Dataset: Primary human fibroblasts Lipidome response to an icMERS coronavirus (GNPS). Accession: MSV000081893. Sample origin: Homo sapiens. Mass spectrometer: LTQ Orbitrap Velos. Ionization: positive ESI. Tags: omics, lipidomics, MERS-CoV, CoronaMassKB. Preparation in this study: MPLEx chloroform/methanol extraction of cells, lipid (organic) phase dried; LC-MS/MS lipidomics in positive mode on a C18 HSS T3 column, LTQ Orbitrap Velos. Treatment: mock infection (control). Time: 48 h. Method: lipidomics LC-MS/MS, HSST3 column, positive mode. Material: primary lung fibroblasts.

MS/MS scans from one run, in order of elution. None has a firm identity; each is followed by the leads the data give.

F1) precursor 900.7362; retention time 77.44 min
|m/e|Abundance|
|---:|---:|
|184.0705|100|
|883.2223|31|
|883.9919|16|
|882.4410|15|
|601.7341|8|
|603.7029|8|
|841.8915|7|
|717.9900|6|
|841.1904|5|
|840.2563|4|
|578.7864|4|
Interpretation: Tentative composition C52H103NO8P+.

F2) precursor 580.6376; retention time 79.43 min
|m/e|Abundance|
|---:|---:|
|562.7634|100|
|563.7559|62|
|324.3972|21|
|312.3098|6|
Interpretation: Likely inorganic or metal-containing ion. Confidence 0.80.

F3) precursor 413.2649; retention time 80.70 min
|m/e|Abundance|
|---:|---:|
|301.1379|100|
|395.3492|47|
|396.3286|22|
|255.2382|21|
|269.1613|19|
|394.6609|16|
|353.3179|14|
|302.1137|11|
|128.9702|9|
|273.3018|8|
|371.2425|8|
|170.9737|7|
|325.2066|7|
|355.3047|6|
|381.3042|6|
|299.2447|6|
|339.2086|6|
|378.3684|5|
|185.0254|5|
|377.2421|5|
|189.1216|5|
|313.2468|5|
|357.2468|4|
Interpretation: Tentative composition C24H38NaO4+. Some main peaks are unassigned, so the spectrum may be mixed.

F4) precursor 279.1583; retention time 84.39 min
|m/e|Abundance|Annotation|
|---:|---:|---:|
|149.0228|100|C8H5O3+|
Interpretation: [M+H]+ of C16H22O4; a weak lead is Dibutyl phthalate, CCCCOC(=O)c1ccccc1C(=O)OCCCC or something close to it. Confidence 0.52.
Possible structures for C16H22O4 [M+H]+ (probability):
  Dibutyl phthalate, CCCCOC(=O)c1ccccc1C(=O)OCCCC: 52%
  Diisobutyl phthalate, CC(C)COC(=O)c1ccccc1C(=O)OCC(C)C: 7%
  MEHP, CCCCC(CC)COC(=O)c1ccccc1C(=O)O: 5%
  other: 36%

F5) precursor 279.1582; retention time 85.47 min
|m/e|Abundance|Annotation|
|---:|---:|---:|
|149.0228|100|C8H5O3+|
Interpretation: [M+H]+ of C16H22O4; a weak lead is Dibutyl phthalate, CCCCOC(=O)c1ccccc1C(=O)OCCCC or something close to it. Confidence 0.52.
Possible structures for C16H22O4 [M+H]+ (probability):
  Dibutyl phthalate, CCCCOC(=O)c1ccccc1C(=O)OCCCC: 52%
  Diisobutyl phthalate, CC(C)COC(=O)c1ccccc1C(=O)OCC(C)C: 7%
  MEHP, CCCCC(CC)COC(=O)c1ccccc1C(=O)O: 5%
  other: 36%

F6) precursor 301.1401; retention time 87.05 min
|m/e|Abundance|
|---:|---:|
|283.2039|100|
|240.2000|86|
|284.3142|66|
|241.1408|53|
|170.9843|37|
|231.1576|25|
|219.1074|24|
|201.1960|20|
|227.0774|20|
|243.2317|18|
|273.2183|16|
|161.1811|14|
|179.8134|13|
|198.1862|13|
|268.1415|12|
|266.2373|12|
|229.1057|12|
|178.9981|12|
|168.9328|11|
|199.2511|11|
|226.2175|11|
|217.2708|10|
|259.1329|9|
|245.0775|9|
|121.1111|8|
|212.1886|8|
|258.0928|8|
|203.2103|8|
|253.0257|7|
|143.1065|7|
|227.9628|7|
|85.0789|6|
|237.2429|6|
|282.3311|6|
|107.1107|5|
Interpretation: Tentative composition C16H22NaO4+. Some main peaks are unassigned, so the spectrum may be mixed.

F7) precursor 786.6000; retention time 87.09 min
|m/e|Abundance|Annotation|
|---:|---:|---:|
|184.0387|100|C11H6NO2+|
|768.8824|20||
|768.1492|10||
|727.6833|10||
|769.7493|9||
|726.7644|8||
|701.5610|7||
|645.7122|6||
|728.7102|5||
|743.5999|4||
|756.9696|4||
|601.5599|4||
Interpretation: A weak lead: PC 36:2, C44H85NO8P, [M]+. Confidence 0.58.

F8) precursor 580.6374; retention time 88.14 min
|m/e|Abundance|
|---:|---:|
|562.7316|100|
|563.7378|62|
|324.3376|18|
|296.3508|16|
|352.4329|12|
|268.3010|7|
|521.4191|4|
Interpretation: Likely inorganic or metal-containing ion. Confidence 0.80.

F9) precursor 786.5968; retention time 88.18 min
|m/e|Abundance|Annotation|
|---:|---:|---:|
|183.9921|100|C7H5O4P+•|
|768.9041|14||
|769.7050|12||
|768.1014|10||
|727.5603|9|C42H80O7P+|
|726.5573|7||
|601.6644|7|C43H85+|
|184.8511|5||
|701.4828|5||
|760.8381|5||
|311.3831|4||
|504.4131|4||
Interpretation: Tentative composition C44H85NO8P+. Confidence 0.68.

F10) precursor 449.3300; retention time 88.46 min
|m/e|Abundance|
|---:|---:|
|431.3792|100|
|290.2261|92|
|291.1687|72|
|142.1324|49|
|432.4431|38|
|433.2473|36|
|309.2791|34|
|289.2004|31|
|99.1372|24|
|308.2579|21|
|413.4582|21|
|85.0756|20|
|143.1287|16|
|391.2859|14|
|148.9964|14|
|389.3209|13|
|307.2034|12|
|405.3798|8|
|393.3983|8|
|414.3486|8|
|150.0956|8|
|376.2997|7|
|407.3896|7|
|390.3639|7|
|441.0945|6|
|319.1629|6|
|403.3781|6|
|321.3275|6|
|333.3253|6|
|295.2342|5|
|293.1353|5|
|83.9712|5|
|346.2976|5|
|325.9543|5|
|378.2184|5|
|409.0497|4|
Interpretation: Fragments with one fitting formula: 143.1287 C6H15N4+, 85.0756 C4H9N2+.

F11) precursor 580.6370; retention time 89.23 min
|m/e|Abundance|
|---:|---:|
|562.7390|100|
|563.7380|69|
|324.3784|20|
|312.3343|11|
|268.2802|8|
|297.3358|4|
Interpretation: Tentative composition C39H82NO+. This scan alone may not settle the call.

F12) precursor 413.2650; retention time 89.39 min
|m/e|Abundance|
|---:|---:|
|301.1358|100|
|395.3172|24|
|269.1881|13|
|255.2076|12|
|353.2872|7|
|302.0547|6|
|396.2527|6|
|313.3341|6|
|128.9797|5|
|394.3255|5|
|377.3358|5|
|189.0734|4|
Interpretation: Tentative composition C24H38NaO4+.
